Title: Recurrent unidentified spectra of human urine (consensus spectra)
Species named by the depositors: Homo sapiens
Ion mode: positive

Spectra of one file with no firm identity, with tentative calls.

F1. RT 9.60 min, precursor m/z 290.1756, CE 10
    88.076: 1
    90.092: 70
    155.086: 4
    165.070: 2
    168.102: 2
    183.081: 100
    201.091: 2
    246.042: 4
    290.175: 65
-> Best ion formula, uncertain: C17H24NO3+. May be an in-source fragment.

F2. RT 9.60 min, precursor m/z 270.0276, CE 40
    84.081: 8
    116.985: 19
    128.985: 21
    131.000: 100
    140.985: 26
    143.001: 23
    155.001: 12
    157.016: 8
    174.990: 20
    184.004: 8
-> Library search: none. Candidate ion formulas, none certain: C9H9N3O5P+, score 0.08. Losses from the precursor: C5H7NO3 to 140.985. By mass alone: 84.081 C5H10N+.

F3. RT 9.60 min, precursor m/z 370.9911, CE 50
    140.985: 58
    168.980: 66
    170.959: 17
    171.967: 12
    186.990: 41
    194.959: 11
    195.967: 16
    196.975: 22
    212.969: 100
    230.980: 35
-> Reads as inorganic or metal-containing ion.

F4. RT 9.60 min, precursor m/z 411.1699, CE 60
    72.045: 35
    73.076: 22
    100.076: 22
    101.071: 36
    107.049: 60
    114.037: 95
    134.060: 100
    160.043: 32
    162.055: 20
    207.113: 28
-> Ion C18H27N4O5S+, likely [M+H]+ of C18H26N4O5S; structure open.
Peaks: 72.045 C3H6NO+; 73.076 C3H9N2+; 100.076 C5H10NO+; 101.071 C4H9N2O+; 107.049 C7H7O+; 114.037 C5H8NS+; 134.060 C8H8NO+; 160.043 C6H10NO2S+; 162.055 C9H8NO2+; 207.113 C11H15N2O2+

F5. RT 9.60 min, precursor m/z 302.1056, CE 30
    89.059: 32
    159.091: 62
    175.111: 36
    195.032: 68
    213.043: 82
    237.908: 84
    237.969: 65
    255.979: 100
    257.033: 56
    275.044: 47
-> Best ion formula, uncertain: C13H20NO5S+. A better scan would help confirm this. Some main peaks are unassigned, so the spectrum may be mixed.

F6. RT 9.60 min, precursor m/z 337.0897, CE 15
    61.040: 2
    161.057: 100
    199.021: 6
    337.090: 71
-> Ion C14H18NaO8+, likely [M+Na]+ of C14H18O8; structure open. Class: Organooxygen compounds.
Candidates for C14H18O8 [M+Na]+, with the chance of each: tyrosol glucuronide, O=C(O)C1OC(Oc2ccc(CCO)cc2)C(O)C(O)C1O: 18%; COCc1ccc(OC2OC(C(=O)O)C(O)C(O)C2O)cc1 (in silico): 4%; something else: 78%
Peaks: 161.057 C8H10NaO2+ loss of C6H8O6; 199.021 C6H8NaO6+ loss of C8H10O2; 337.090 C14H18NaO8+ (precursor)

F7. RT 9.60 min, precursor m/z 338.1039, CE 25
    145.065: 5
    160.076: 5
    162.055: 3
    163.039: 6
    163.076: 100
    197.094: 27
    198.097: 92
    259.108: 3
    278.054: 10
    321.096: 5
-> Best ion formula, uncertain: C14H21NNaO5S+. Another ion of the same compound would help confirm this.
Peaks: 145.065 C10H9O+ loss of C4H12NNaO4S; 160.076 C10H10NO+ loss of C4H11NaO4S; 163.039 C9H7O3+ loss of C5H14NNaO2S; 163.076 C10H11O2+ loss of C4H10NNaO3S; 197.094 C12H14NaO+ loss of C2H7NO4S

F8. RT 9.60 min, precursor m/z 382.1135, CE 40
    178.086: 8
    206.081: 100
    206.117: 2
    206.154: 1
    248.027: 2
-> Best ion formula, uncertain: C17H20NO9+. A better scan would help confirm this.
Peaks: 178.086 C10H12NO2+; 206.081 C11H12NO3+ loss of C6H8O6

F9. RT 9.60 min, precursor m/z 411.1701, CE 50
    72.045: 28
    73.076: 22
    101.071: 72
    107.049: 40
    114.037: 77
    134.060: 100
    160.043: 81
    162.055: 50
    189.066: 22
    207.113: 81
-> Ion C18H27N4O5S+, likely [M+H]+ of C18H26N4O5S; structure open.
Peaks: 72.045 C3H6NO+; 73.076 C3H9N2+; 101.071 C4H9N2O+; 107.049 C7H7O+; 114.037 C5H8NS+; 134.060 C8H8NO+; 160.043 C6H10NO2S+; 162.055 C9H8NO2+; 189.066 C10H9N2O2+; 207.113 C11H15N2O2+

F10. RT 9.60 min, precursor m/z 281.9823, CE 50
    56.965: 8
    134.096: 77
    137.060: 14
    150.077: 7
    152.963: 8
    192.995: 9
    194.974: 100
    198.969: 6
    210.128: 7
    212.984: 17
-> Likely iron adduct ion: FeC10H10O6+. A better scan would help confirm this.

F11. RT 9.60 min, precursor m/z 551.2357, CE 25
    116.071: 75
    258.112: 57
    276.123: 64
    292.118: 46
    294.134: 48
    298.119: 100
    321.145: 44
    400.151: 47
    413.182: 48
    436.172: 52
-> Composition C25H35N4O10+; not identified further. A better scan would help confirm this.
Peaks: 116.071 C5H10NO2+; 258.112 C15H16NO3+; 276.123 C15H18NO4+; 292.118 C15H18NO5+; 294.134 C15H20NO5+; 298.119 C16H16N3O3+; 321.145 C16H21N2O5+; 400.151 C20H22N3O6+ loss of C5H13NO4; 436.172 C20H26N3O8+ loss of C5H9NO2

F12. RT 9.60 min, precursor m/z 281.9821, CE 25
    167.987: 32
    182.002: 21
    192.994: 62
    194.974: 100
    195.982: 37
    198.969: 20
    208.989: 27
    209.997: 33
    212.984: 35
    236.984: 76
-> Likely iron adduct ion: FeC10H10O6+.

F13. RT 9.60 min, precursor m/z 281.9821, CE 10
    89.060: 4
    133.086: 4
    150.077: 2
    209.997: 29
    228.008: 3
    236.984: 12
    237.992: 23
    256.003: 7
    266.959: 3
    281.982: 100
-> Likely iron adduct ion: FeC10H10O6+.

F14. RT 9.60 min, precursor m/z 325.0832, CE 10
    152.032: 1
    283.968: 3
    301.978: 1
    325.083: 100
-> Composition C12H18N2NaO5S+; not identified further. A better scan would help confirm this.

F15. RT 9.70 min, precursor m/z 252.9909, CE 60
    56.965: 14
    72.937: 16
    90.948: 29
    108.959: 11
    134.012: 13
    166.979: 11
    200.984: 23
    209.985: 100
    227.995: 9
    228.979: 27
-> Reads as inorganic or metal-containing ion. A better scan would help confirm this.

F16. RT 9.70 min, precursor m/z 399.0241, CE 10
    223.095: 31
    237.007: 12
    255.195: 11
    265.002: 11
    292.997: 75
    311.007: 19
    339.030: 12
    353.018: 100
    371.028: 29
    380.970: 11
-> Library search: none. Formula: undetermined. Losses from the precursor: CO to 371.028, CH2O2 to 353.018.

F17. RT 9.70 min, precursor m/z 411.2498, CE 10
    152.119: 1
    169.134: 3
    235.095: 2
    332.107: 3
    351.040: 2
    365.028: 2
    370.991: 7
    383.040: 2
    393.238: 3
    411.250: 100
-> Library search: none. Formula: undetermined. Losses from the precursor: H2O to 393.238. By mass alone: 169.134 C9H17N2O+, 152.119 C8H14N3+.

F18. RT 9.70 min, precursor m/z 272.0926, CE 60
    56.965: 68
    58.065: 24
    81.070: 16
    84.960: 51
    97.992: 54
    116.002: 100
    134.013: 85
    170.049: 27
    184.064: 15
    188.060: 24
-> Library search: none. Formula: undetermined. By mass alone: 81.070 C6H9+, 58.065 C3H8N+.

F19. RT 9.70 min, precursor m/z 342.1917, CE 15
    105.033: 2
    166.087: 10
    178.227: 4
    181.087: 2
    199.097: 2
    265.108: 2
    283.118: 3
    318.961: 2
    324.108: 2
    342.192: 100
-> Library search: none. Formula: undetermined. Losses from the precursor: C3H9N to 283.118. By mass alone: 166.087 C9H12NO2+, 105.033 C7H5O+. Often a marker: 105.033 (benzoyl); isomers are possible.

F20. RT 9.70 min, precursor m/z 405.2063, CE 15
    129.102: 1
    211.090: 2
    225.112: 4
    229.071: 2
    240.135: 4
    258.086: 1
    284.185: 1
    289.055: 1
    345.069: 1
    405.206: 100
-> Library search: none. Formula: undetermined. By mass alone: 129.102 C6H13N2O+.

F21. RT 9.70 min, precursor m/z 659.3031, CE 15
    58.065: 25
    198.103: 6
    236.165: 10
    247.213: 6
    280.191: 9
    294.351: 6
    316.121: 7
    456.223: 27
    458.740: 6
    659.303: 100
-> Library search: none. Formula: undetermined. Losses from the precursor: C8H13NO5 to 456.223. By mass alone: 58.065 C3H8N+.

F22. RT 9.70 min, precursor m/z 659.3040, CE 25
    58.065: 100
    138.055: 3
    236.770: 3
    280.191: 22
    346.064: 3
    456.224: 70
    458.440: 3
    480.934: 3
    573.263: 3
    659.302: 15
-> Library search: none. Formula: undetermined. Losses from the precursor: C8H13NO5 to 456.224. By mass alone: 58.065 C3H8N+.

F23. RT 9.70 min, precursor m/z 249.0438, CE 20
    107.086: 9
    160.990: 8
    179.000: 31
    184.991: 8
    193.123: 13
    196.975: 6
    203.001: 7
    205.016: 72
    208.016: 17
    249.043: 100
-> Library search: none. Formula: undetermined. By mass alone: 107.086 C8H11+.

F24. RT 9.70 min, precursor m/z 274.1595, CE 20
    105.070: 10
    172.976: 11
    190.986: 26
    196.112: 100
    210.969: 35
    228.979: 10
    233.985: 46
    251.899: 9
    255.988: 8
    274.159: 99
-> Best ion formula, uncertain: C20H20N+.

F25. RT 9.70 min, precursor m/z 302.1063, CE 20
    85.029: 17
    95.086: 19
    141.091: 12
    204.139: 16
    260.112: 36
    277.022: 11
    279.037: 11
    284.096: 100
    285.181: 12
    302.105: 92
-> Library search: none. Formula: undetermined. Losses from the precursor: H2O to 284.096. By mass alone: 141.091 C8H13O2+, 95.086 C7H11+, 85.029 C4H5O2+.

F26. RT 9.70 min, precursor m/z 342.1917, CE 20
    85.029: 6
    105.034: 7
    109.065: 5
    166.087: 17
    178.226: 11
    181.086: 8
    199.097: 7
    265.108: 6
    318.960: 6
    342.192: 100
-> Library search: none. Formula: undetermined. By mass alone: 166.087 C9H12NO2+, 109.065 C7H9O+, 85.029 C4H5O2+.

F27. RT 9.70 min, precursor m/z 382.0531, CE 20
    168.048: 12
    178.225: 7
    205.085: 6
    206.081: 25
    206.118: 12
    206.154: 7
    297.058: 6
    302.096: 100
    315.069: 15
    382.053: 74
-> Ion C15H16N3O5S2+, likely [M+H]+ of C15H15N3O5S2; structure open. A better scan would help confirm this.
Peaks: 168.048 C8H10NOS+; 206.081 C11H12NO3+ loss of C4H4N2O2S2; 206.118 C12H16NO2+ loss of C3N2O3S2; 302.096 C15H16N3O2S+ loss of SO3; 382.053 C15H16N3O5S2+ (precursor)

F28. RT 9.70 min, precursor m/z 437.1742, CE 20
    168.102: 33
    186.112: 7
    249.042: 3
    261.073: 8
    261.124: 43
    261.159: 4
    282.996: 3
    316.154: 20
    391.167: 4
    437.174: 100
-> Ion C21H29N2O6S+, likely [M+H]+ of C21H28N2O6S; structure open. Class: Carboxylic acids and derivatives. A better scan would help confirm this.
Candidates for C21H28N2O6S [M+H]+, with the chance of each: CN1C2CCC1C(C(=O)O)C(OC(=O)CC(SCC(N)C(=O)O)c1ccccc1)C2 (in silico): 14%; something else: 86%
Peaks: 168.102 C9H14NO2+; 186.112 C9H16NO3+; 261.073 C18H13S+ loss of C3H16N2O6; 261.124 C14H17N2O3+ loss of C7H12O3S; 261.159 C15H21N2O2+ loss of C6H8O4S; 316.154 C18H22NO4+ loss of C3H7NO2S; 437.174 C21H29N2O6S+ (precursor)

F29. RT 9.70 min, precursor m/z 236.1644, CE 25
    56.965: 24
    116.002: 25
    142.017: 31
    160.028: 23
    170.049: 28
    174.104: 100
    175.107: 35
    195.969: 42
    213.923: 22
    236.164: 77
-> Composition C14H22NO2+; not identified further. A better scan would help confirm this. Some main peaks are unassigned, so the spectrum may be mixed.

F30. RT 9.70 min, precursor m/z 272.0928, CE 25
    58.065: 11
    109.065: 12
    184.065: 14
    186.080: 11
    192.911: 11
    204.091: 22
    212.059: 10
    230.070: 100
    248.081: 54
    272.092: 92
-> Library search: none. Formula: undetermined. By mass alone: 109.065 C7H9O+, 58.065 C3H8N+.

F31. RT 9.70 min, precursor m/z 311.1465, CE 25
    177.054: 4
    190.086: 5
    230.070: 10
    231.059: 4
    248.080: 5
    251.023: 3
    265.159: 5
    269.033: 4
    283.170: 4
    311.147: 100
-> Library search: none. Formula: undetermined.

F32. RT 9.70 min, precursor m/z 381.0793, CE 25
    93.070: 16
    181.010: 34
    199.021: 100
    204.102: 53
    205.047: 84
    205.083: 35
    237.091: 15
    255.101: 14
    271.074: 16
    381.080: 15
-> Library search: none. Formula: undetermined. Losses from the precursor: C6H8O6 to 205.047. By mass alone: 93.070 C7H9+.

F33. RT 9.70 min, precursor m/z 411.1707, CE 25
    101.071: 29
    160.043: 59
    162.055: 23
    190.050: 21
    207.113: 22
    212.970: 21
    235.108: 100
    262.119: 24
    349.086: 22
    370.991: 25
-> Ion C18H27N4O5S+, likely [M+H]+ of C18H26N4O5S; structure open.
Candidates for C18H26N4O5S [M+H]+, with the chance of each: CCNC(=O)C(NC(=O)C(N)c1ccc(O)cc1)C1NC(C(=O)O)C(C)(C)S1 (in silico): 15%; something else: 85%
Peaks: 101.071 C4H9N2O+; 160.043 C6H10NO2S+; 162.055 C9H8NO2+; 190.050 C10H8NO3+; 207.113 C11H15N2O2+; 235.108 C12H15N2O3+ loss of C6H12N2O2S; 262.119 C13H16N3O3+ loss of C5H11NO2S

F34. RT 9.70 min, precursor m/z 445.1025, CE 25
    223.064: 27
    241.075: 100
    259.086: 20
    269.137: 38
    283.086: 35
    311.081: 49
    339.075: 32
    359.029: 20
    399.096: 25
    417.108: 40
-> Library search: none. Candidate ion formulas, none certain: C16H21N4O9S+, score 0.56. Top candidate: [M+H]+ of C16H20N4O9S. If C16H21N4O9S+: fragment formulas: 417.108 C15H21N4O8S+, 359.029 C11H11N4O8S+, 339.075 C12H19O9S+, 283.086 C11H15N4O3S+. Losses from the precursor: CO to 417.108, CH2O2 to 399.096.
